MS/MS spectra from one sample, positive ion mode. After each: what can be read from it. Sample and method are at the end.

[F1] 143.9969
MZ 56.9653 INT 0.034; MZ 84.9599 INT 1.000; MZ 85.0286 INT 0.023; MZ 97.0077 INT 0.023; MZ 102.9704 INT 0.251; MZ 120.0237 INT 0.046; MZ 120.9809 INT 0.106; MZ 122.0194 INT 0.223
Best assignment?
Reads as inorganic or metal-containing ion. Estimated probability 0.80. tR 80 s.

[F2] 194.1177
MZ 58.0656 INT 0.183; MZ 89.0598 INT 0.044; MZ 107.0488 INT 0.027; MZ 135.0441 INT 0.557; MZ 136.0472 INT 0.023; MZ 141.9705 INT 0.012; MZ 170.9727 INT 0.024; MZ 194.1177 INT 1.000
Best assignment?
Likely formula C11H16NO2 ([M]+, ion C11H16NO2+). Estimated probability 0.88. tR 80 s.
Structure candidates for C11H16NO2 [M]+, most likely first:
(4-carboxyphenyl)methyl-trimethylazanium, C[N+](C)(C)Cc1ccc(C(=O)O)cc1 (0.57)
(3-carboxyphenyl)methyl-trimethylazanium, C[N+](C)(C)Cc1cccc(C(=O)O)c1 (0.06)
something else (0.37)
Assigned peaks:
m/z 194.1177 precursor
m/z 135.0441 C8H7O2+ (loss of C3H9N)
m/z 107.0488 C7H7O+ (loss of C4H9NO)
m/z 58.0656 C3H8N+

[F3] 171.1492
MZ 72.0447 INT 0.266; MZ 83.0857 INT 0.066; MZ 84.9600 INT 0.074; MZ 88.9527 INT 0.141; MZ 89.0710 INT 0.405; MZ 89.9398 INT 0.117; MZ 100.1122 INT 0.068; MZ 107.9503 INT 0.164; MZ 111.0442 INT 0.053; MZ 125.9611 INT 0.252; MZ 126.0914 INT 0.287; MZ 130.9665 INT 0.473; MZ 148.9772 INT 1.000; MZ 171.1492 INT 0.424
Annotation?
Tentative composition C9H19N2O+. Much of the strong signal is not assigned to this ion. tR 84 s.

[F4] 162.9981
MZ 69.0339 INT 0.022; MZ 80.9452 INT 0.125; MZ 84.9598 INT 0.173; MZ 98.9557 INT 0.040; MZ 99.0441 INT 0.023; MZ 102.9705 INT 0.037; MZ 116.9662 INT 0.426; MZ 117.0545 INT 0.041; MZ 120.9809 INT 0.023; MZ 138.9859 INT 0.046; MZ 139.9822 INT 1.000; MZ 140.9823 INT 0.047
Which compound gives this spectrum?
Reads as inorganic or metal-containing ion. A better scan would help confirm this. Estimated probability 0.77. tR 86 s.

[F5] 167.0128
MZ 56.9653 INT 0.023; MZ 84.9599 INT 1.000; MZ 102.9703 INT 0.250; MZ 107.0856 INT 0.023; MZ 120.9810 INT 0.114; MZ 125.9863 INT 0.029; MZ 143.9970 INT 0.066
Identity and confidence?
Reads as inorganic or metal-containing ion. Estimated probability 0.80. tR 87 s.

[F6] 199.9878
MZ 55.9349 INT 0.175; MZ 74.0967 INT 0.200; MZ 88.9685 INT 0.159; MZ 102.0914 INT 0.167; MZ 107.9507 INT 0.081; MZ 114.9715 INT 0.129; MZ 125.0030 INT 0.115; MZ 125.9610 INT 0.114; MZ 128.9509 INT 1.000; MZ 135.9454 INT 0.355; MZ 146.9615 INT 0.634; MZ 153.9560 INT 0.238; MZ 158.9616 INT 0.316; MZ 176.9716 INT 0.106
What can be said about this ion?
Reads as inorganic or metal-containing ion. Estimated probability 0.80. tR 88 s.

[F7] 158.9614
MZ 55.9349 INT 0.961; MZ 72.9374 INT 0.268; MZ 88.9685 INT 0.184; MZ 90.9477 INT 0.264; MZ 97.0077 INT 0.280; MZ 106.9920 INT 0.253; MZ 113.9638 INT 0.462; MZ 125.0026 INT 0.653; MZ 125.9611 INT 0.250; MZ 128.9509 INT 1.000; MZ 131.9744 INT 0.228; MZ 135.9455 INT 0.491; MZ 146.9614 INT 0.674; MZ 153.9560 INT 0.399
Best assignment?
Reads as inorganic or metal-containing ion. Estimated probability 0.80. tR 89 s.

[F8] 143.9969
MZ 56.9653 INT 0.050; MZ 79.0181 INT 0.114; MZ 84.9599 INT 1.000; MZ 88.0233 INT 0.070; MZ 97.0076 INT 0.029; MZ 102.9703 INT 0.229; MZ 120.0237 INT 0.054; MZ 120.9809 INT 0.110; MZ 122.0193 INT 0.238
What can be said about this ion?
Reads as inorganic or metal-containing ion. A better scan would help confirm this. Estimated probability 0.78. tR 91 s.

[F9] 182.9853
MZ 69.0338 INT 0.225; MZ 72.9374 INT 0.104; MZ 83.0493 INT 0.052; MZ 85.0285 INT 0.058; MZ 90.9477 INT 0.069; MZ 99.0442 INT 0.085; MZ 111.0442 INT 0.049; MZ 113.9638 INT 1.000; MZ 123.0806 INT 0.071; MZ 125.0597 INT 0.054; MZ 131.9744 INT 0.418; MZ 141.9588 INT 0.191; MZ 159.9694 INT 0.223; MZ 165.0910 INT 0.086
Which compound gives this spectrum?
Likely iron adduct ion: FeC5H7N2O2+. A better scan would help confirm this. Estimated probability 0.92. tR 91 s.

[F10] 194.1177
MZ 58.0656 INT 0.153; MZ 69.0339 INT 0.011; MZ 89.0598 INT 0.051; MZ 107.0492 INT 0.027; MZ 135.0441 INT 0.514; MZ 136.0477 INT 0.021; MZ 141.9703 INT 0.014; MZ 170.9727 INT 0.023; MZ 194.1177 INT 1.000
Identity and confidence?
Likely formula C11H16NO2 ([M]+, ion C11H16NO2+). Estimated probability 0.87. tR 91 s.
Structure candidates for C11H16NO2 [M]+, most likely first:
(4-carboxyphenyl)methyl-trimethylazanium, C[N+](C)(C)Cc1ccc(C(=O)O)cc1 (0.57)
(3-carboxyphenyl)methyl-trimethylazanium, C[N+](C)(C)Cc1cccc(C(=O)O)c1 (0.06)
something else (0.37)
Assigned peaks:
m/z 194.1177 precursor
m/z 135.0441 C8H7O2+ (loss of C3H9N)
m/z 107.0492 C7H7O+ (loss of C4H9NO)
m/z 58.0656 C3H8N+

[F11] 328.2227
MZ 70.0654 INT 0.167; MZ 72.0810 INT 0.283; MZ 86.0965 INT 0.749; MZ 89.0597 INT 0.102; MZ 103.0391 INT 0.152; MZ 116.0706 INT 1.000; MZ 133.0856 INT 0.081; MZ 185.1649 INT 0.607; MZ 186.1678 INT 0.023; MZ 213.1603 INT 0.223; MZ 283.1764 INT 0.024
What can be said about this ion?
[M+H]+ of C16H29N3O4; a weak lead is Leu-Val-Pro, CC(C)CC(N)C(=O)NC(C(=O)N1CCCC1C(=O)O)C(C)C or something close to it. Estimated probability 0.52. tR 94 s.
Structure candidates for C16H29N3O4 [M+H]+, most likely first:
Ile-Val-Pro, CCC(C)C(N)C(=O)NC(C(=O)N1CCCC1C(=O)O)C(C)C (0.10)
Val-Ile-Pro, CCC(C)C(NC(=O)C(N)C(C)C)C(=O)N1CCCC1C(=O)O (0.08)
Leu-Val-Pro, CC(C)CC(N)C(=O)NC(C(=O)N1CCCC1C(=O)O)C(C)C (0.06)
Val-Leu-Pro, CC(C)CC(NC(=O)C(N)C(C)C)C(=O)N1CCCC1C(=O)O (0.04)
something else (0.72)
Assigned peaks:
m/z 213.1603 C11H21N2O2+
m/z 185.1649 C10H21N2O+
m/z 116.0706 C5H10NO2+
m/z 103.0391 C4H7O3+
m/z 86.0965 C5H12N+
m/z 72.0810 C4H10N+
m/z 70.0654 C4H8N+

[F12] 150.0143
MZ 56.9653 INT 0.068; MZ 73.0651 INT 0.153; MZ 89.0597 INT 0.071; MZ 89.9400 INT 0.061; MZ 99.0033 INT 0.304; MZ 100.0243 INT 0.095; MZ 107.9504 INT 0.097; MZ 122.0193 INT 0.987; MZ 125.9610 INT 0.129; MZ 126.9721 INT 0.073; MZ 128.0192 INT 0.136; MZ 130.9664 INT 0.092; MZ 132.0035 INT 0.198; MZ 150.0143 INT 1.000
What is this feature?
Mass differences fit H2O to 132.0035, CO to 122.0193. tR 94 s.

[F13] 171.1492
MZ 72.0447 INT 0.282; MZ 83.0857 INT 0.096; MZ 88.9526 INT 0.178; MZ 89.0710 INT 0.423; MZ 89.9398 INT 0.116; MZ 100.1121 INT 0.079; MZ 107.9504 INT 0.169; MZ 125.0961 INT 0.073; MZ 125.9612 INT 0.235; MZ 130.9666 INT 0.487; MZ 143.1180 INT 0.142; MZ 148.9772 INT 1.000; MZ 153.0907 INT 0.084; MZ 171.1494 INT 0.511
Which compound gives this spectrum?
Tentative composition C9H19N2O+. Much of the strong signal is not assigned to this ion. tR 95 s.

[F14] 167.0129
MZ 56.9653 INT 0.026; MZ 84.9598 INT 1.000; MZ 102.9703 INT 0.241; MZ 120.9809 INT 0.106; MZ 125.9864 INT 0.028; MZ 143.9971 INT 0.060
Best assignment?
Reads as inorganic or metal-containing ion. Estimated probability 0.80. tR 98 s.

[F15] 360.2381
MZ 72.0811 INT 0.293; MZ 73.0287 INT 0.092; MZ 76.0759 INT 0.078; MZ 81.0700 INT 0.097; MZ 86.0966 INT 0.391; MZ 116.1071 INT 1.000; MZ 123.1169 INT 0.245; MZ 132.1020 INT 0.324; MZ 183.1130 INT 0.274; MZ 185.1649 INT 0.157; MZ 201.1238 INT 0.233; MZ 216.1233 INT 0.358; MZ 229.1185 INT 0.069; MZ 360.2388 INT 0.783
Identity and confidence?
Tentative composition C18H34NO6+. Estimated probability 0.56. tR 99 s.
Assigned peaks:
m/z 360.2388 precursor
m/z 216.1233 C10H18NO4+
m/z 132.1020 C6H14NO2+
m/z 123.1169 C9H15+
m/z 116.1071 C6H14NO+
m/z 86.0966 C5H12N+
m/z 81.0700 C6H9+
m/z 76.0759 C3H10NO+
m/z 73.0287 C3H5O2+
m/z 72.0811 C4H10N+

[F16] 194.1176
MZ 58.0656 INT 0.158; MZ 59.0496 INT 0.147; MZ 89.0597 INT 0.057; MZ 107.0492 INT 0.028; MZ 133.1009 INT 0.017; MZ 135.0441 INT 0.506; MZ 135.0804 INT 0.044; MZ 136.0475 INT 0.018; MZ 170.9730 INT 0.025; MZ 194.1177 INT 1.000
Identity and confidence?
Likely formula C11H16NO2 ([M]+, ion C11H16NO2+). Estimated probability 0.84. tR 102 s.
Structure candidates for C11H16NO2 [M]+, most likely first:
(4-carboxyphenyl)methyl-trimethylazanium, C[N+](C)(C)Cc1ccc(C(=O)O)cc1 (0.57)
(3-carboxyphenyl)methyl-trimethylazanium, C[N+](C)(C)Cc1cccc(C(=O)O)c1 (0.06)
something else (0.37)
Assigned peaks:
m/z 194.1177 precursor
m/z 135.0804 C9H11O+ (loss of C2H5NO)
m/z 135.0441 C8H7O2+ (loss of C3H9N)
m/z 107.0492 C7H7O+ (loss of C4H9NO)
m/z 59.0496 C3H7O+
m/z 58.0656 C3H8N+

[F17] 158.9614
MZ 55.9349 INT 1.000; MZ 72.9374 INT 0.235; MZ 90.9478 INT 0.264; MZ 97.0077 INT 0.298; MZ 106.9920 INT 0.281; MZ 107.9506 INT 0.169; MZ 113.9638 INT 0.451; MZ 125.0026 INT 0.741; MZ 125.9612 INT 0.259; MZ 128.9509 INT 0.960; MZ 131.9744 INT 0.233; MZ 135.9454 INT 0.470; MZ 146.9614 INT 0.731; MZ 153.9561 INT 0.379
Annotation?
Reads as inorganic or metal-containing ion. Estimated probability 0.80. tR 102 s.

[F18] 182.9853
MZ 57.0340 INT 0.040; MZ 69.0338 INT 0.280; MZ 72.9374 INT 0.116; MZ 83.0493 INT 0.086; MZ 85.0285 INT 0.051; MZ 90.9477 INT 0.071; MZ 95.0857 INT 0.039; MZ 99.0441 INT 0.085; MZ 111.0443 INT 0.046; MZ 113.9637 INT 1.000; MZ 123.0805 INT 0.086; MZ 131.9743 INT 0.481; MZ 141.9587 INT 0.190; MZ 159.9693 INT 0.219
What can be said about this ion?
Reads as inorganic or metal-containing ion. Estimated probability 0.80. tR 103 s.

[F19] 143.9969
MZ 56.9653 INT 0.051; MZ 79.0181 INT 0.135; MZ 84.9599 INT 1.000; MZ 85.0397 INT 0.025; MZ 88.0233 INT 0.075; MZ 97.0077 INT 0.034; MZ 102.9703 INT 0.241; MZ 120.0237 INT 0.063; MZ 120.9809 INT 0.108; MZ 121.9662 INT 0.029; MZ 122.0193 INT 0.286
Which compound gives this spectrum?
Reads as inorganic or metal-containing ion. A better scan would help confirm this. Estimated probability 0.78. tR 104 s.

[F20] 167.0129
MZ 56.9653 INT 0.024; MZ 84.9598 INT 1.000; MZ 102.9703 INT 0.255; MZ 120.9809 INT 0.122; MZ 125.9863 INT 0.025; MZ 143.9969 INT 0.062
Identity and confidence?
Reads as inorganic or metal-containing ion. Estimated probability 0.80. tR 108 s.

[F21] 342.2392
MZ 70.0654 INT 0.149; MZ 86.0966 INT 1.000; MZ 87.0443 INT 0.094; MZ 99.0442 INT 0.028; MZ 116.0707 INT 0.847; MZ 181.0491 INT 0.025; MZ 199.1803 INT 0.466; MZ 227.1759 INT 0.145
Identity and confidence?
[M+H]+ of C17H31N3O4; a weak lead is Ile-Ile-Pro, CCC(C)C(N)C(=O)NC(C(=O)N1CCCC1C(=O)O)C(C)CC or something close to it. Likely class: Carboxylic acids and derivatives. Estimated probability 0.53. tR 112 s.
Structure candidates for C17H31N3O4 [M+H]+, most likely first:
Ile-Ile-Pro, CCC(C)C(N)C(=O)NC(C(=O)N1CCCC1C(=O)O)C(C)CC (0.25)
Ile-Leu-Pro, CCC(C)C(N)C(=O)NC(CC(C)C)C(=O)N1CCCC1C(=O)O (0.08)
Leu-Ile-Pro, CCC(C)C(NC(=O)C(N)CC(C)C)C(=O)N1CCCC1C(=O)O (0.05)
Leu-Leu-Pro, CC(C)CC(N)C(=O)NC(CC(C)C)C(=O)N1CCCC1C(=O)O (0.05)
something else (0.57)
Assigned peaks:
m/z 227.1759 C12H23N2O2+
m/z 199.1803 C11H23N2O+
m/z 116.0707 C5H10NO2+
m/z 87.0443 C4H7O2+
m/z 86.0966 C5H12N+
m/z 70.0654 C4H8N+

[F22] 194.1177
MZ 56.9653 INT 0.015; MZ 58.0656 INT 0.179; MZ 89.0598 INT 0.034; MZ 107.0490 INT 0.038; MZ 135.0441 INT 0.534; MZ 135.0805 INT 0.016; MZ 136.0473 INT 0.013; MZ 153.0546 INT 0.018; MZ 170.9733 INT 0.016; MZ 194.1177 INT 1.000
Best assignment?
[M]+ of C11H16NO2; a weak lead is (4-carboxyphenyl)methyl-trimethylazanium, C[N+](C)(C)Cc1ccc(C(=O)O)cc1 or something close to it. Estimated probability 0.52. tR 113 s.
Structure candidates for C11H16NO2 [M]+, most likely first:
(4-carboxyphenyl)methyl-trimethylazanium, C[N+](C)(C)Cc1ccc(C(=O)O)cc1 (0.29)
(3-carboxyphenyl)methyl-trimethylazanium, C[N+](C)(C)Cc1cccc(C(=O)O)c1 (0.06)
something else (0.65)
Assigned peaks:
m/z 194.1177 precursor
m/z 135.0441 C8H7O2+ (loss of C3H9N)
m/z 107.0490 C7H7O+ (loss of C4H9NO)
m/z 58.0656 C3H8N+

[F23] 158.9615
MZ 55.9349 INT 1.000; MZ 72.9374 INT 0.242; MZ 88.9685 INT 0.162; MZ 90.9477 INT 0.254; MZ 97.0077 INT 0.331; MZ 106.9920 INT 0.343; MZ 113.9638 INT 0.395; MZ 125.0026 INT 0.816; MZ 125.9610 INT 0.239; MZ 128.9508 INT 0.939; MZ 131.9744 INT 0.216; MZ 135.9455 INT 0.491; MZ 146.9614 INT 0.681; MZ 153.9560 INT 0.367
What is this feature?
Reads as inorganic or metal-containing ion. Estimated probability 0.80. tR 113 s.

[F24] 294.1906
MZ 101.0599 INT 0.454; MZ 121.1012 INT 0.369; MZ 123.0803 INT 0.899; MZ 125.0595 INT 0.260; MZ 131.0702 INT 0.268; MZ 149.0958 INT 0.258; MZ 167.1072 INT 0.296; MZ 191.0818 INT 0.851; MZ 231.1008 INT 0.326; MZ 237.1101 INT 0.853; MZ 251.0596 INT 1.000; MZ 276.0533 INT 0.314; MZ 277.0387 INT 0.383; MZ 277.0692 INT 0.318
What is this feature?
Tentative composition C13H28NO6+. A better scan would help confirm this. tR 114 s.

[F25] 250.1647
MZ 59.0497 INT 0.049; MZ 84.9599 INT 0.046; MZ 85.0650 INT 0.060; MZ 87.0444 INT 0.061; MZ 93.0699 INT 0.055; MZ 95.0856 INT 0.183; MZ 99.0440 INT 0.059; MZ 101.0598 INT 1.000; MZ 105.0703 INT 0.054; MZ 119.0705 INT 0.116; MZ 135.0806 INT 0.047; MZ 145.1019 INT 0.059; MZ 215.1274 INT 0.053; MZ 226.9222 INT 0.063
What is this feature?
Likely formula C11H20O5 ([M+NH4]+, ion C11H24NO5+). Estimated probability 0.83. tR 115 s.
Assigned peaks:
m/z 215.1274 C11H19O4+ (loss of H2O + NH3)
m/z 135.0806 C9H11O+
m/z 119.0705 C5H11O3+
m/z 105.0703 C8H9+
m/z 101.0598 C5H9O2+
m/z 99.0440 C5H7O2+
m/z 95.0856 C7H11+
m/z 93.0699 C7H9+
m/z 87.0444 C4H7O2+
m/z 85.0650 C5H9O+
m/z 59.0497 C3H7O+

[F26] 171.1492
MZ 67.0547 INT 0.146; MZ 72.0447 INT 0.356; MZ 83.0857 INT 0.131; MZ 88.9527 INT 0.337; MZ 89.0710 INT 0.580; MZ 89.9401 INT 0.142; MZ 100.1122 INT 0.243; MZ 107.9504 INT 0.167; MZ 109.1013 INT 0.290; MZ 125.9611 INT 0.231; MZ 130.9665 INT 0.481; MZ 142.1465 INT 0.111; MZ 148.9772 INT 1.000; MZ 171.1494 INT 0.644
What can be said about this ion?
The ion is C9H19N2O+. tR 121 s.

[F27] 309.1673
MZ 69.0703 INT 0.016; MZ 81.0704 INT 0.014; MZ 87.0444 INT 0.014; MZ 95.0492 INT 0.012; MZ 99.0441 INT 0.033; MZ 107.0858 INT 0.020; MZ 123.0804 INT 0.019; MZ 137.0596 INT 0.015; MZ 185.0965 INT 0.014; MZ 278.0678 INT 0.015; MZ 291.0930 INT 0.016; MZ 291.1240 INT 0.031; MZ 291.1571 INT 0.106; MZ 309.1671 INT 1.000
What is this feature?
Tentative composition C15H26NaO5+. Estimated probability 0.61. tR 121 s.
Assigned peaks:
m/z 309.1671 precursor
m/z 291.1571 C15H24NaO4+ (loss of H2O)
m/z 185.0965 C13H13O+
m/z 137.0596 C8H9O2+
m/z 123.0804 C8H11O+
m/z 107.0858 C8H11+
m/z 99.0441 C5H7O2+
m/z 95.0492 C6H7O+
m/z 87.0444 C4H7O2+
m/z 81.0704 C6H9+
m/z 69.0703 C5H9+

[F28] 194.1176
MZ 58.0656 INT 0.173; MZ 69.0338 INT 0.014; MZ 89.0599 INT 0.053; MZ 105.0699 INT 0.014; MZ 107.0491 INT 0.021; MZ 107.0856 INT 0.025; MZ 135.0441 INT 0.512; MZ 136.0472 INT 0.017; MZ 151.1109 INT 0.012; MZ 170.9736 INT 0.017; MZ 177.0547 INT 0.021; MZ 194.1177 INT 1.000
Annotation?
Likely formula C11H16NO2 ([M]+, ion C11H16NO2+). Estimated probability 0.86. tR 125 s.
Structure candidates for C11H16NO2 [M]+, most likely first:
(4-carboxyphenyl)methyl-trimethylazanium, C[N+](C)(C)Cc1ccc(C(=O)O)cc1 (0.57)
(3-carboxyphenyl)methyl-trimethylazanium, C[N+](C)(C)Cc1cccc(C(=O)O)c1 (0.06)
something else (0.37)
Assigned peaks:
m/z 194.1177 precursor
m/z 135.0441 C8H7O2+ (loss of C3H9N)
m/z 107.0856 C8H11+ (loss of C3H5NO2)
m/z 107.0491 C7H7O+ (loss of C4H9NO)
m/z 58.0656 C3H8N+

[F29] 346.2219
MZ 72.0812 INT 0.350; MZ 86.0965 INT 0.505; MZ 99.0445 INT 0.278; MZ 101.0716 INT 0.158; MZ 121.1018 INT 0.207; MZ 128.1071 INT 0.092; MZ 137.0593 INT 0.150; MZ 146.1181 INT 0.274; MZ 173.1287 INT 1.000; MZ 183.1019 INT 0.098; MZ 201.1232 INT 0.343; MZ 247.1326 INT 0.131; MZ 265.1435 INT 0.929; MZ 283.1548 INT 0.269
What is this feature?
Tentative composition C17H32NO6+. A better scan would help confirm this. Estimated probability 0.78. tR 127 s.
Assigned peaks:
m/z 283.1548 C15H23O5+ (loss of C2H9NO)
m/z 265.1435 C15H21O4+ (loss of C2H11NO2)
m/z 247.1326 C15H19O3+ (loss of C2H13NO3)
m/z 183.1019 C10H15O3+
m/z 137.0593 C8H9O2+
m/z 121.1018 C9H13+
m/z 99.0445 C5H7O2+

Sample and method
Source given for the study: environmental samples
Instrument: Q Exactive
Preparation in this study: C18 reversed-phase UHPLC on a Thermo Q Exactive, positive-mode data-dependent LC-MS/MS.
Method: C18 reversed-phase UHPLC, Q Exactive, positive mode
Data set: EMP 500 Metabolomics
